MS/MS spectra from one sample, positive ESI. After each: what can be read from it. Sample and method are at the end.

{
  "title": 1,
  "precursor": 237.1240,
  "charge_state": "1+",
  "peakList": [[84.0809, 0.12, "C5H10N+"], [86.0604, 0.10, "C4H8NO+"], [94.0652, 0.11, "C6H8N+"], [96.0806, 0.04, "C6H10N+"], [120.0810, 0.26, "C8H10N+"], [123.0553, 0.35, "C6H7N2O+"], [132.0479, 0.31], [133.0317, 0.04], [136.9214, 0.06], [148.1122, 0.83, "C10H14N+ (C2H3NO3 lost)"], [154.9321, 0.16], [158.0964, 0.17, "C11H12N+ (CH5NO3 lost)"], [163.0870, 0.10, "C9H11N2O+ (C3H6O2 lost)"], [163.1231, 0.05, "C10H15N2+ (C2H2O3 lost)"], [172.9428, 0.58], [174.0582, 0.13], [175.1231, 0.95, "C11H15N2+ (CH2O3 lost)"], [176.1068, 0.08, "C11H14NO+ (CH3NO2 lost)"], [190.9534, 0.58], [191.0816, 0.07, "C10H11N2O2+ (C2H6O lost)"], [192.0687, 0.14], [192.1021, 0.04], [194.1361, 0.04], [195.9587, 0.39], [213.9229, 0.05], [213.9693, 0.39], [219.1129, 0.07, "C12H15N2O2+ (H2O lost)"], [237.1235, 1.00, "C12H17N2O3+ (precursor)"]]
}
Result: Ion formula C12H17N2O3+; adduct and structure open. A better scan would help confirm this. RT 44 s.
Ranked candidates for C12H17N2O3 [M]+: NC(=O)c1ccc[n+](CCCCCC(=O)O)c1 (in silico) 11%; other 89%

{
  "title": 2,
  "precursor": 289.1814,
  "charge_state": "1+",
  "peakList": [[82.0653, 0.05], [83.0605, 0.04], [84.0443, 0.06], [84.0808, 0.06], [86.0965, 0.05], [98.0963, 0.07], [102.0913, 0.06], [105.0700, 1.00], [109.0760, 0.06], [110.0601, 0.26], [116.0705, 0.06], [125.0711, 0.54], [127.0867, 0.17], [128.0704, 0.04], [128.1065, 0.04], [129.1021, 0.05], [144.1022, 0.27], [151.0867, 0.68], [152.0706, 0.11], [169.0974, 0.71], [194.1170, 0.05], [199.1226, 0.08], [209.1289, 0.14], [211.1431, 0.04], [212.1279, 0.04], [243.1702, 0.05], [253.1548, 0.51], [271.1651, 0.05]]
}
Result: Small ions: 105.0700 C8H9+, 84.0808 C5H10N+, 84.0443 C4H6NO+. RT 44 s.

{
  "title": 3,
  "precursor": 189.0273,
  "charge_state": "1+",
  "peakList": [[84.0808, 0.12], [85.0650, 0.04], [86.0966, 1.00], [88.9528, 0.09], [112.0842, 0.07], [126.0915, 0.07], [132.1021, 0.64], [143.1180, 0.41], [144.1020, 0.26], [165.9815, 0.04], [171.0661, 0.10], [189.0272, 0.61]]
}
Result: Ion formula C7H6N2NaO3+; adduct and structure open. This ion alone may not settle the call. Some main peaks are unassigned, so the spectrum may be mixed. RT 46 s.

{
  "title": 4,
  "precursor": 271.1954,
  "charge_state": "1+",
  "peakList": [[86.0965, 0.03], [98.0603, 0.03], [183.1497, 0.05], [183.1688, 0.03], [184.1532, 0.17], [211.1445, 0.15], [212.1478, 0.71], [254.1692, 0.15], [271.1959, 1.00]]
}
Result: Candidate ion formulas, none certain: C13H27N4S+ (34% of fragment height). Top candidate: [M+H]+ of C13H26N4S. Assuming C13H27N4S+: fragments: 254.1692 C13H24N3S+, 212.1478 C12H22NS+. Precursor loses NH3 to 254.1692. RT 57 s.

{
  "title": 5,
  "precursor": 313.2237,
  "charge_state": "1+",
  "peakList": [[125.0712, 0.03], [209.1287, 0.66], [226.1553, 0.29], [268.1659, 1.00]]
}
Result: Candidate ion formulas, none certain: C15H29N4O3+ (100% of fragment height). Top candidate: [M+H]+ of C15H28N4O3. Assuming C15H29N4O3+: peaks explained: 268.1659 C13H22N3O3+, 226.1553 C11H20N3O2+, 209.1287 C11H17N2O2+. Precursor loses C2H7N to 268.1659. RT 68 s.

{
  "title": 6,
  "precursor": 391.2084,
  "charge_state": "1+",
  "peakList": [[84.0812, 0.04, "C5H10N+"], [86.0966, 0.12, "C5H12N+"], [116.0710, 0.14, "C5H10NO2+"], [149.0235, 1.00, "C8H5O3+"], [164.1069, 0.14, "C10H14NO+"], [167.0340, 0.10, "C8H7O4+"], [170.0809, 0.05, "C8H12NO3+"], [181.0502, 0.05, "C9H9O4+"], [194.0807, 0.04, "C10H12NO3+"], [210.1131, 0.04], [212.1285, 0.07, "C11H18NO3+"], [229.1552, 0.12, "C11H21N2O3+"], [230.1390, 0.45, "C11H20NO4+"], [255.1695, 0.04], [307.1300, 0.03], [307.1656, 0.64, "C16H23N2O4+ (CH8O4 lost)"], [337.1753, 0.06, "C17H25N2O5+ (3 H2O lost)"], [355.1869, 0.64, "C17H27N2O6+ (2 H2O lost)"], [373.1980, 0.18, "C17H29N2O7+ (H2O lost)"], [391.2055, 0.07, "C17H31N2O8+ (precursor)"]]
}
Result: Ion formula probably C17H31N2O8+. RT 83 s.

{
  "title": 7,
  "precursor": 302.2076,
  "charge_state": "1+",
  "peakList": [[84.0810, 0.18, "C5H10N+"], [86.0968, 0.06, "C5H12N+"], [128.1070, 0.03], [129.1023, 1.00, "C6H13N2O+"], [153.1023, 0.09, "C8H13N2O+"], [171.1130, 0.30, "C8H15N2O2+"], [189.1233, 0.08, "C8H17N2O3+"], [302.2075, 0.14, "C14H28N3O4+ (precursor)"]]
}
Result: C14H28N3O4+; most likely C14H27N3O4 as [M+H]+. No structure assigned. RT 85 s.
Ranked candidates for C14H27N3O4 [M+H]+: CC(=O)NC(CCCCN)C(=O)NC(CC(C)C)C(=O)O (in silico) 8%; CCC(C)C(NC(=O)C(CCCCN)NC(C)=O)C(=O)O (in silico) 3%; other 89%

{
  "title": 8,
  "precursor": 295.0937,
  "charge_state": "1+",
  "peakList": [[86.0966, 0.12], [102.0551, 0.07, "C4H8NO2+"], [120.0808, 0.06, "C8H10N+"], [130.0501, 0.10, "C5H8NO3+"], [137.0235, 0.48, "C7H5O3+"], [159.0767, 1.00, "C6H11N2O3+"], [166.0863, 0.06, "C9H12NO2+"], [295.0927, 0.15, "C13H15N2O6+ (precursor)"]]
}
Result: C13H15N2O6+; most likely C13H14N2O6 as [M+H]+. No structure assigned. RT 87 s.

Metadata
Sample origin: Bacillus subtilis
Instrument: Q Exactive
Study: Bacillus-Fungus interaction IV
Tags: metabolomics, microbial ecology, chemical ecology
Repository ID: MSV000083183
